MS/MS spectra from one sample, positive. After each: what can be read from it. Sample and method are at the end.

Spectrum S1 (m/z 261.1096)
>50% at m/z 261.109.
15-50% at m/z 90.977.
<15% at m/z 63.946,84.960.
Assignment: Ion formula probably C13H18NaO4+. Another ion of the same compound would help confirm this. RT = 4.3 min

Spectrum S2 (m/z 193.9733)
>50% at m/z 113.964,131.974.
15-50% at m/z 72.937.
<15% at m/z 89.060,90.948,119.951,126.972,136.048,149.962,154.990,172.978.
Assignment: Likely inorganic or metal-containing ion. (p = 0.80). RT = 4.5 min

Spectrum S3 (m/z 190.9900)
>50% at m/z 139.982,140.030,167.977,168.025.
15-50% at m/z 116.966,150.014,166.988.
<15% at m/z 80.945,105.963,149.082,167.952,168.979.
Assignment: Likely inorganic or metal-containing ion. (p = 0.80). RT = 4.7 min

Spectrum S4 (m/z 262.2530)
>50% at m/z 262.253 [C18H32N+ (precursor)].
15-50% at m/z 178.159 [C12H20N+ loss of C6H12].
<15% at m/z 90.977,133.986.
Assignment: C18H32N+; most likely C18H31N as [M+H]+. No structure assigned. (p = 0.75). RT = 5.0 min

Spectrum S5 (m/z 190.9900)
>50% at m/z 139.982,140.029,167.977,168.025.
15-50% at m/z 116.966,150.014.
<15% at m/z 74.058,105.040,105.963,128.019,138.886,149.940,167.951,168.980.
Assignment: Likely inorganic or metal-containing ion. (p = 0.80). RT = 5.3 min

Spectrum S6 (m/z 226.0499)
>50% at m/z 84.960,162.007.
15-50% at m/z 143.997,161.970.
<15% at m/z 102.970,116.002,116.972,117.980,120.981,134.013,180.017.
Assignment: Probably not a sample metabolite as such: calcium adduct ion, CaC7H12N3O3+. (p = 0.79). RT = 5.3 min

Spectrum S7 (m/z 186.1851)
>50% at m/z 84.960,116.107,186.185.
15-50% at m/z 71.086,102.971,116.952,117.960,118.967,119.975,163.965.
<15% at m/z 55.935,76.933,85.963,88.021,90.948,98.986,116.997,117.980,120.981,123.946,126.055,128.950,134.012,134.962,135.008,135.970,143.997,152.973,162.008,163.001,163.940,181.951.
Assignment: C11H24NO+; most likely C11H23NO as [M+H]+. No structure assigned. Much of the strong signal is not assigned to this ion. RT = 5.5 min

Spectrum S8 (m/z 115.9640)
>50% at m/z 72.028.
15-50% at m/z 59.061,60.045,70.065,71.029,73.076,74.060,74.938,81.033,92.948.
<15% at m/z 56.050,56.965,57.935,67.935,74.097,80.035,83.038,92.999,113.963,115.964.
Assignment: Unassigned. RT = 7.2 min

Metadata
MS platform: Q Exactive
Study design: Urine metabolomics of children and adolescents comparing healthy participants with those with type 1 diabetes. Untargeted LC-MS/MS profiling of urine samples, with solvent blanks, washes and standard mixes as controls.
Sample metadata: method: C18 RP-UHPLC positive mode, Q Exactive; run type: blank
Data set: SEED Grants - - Urine
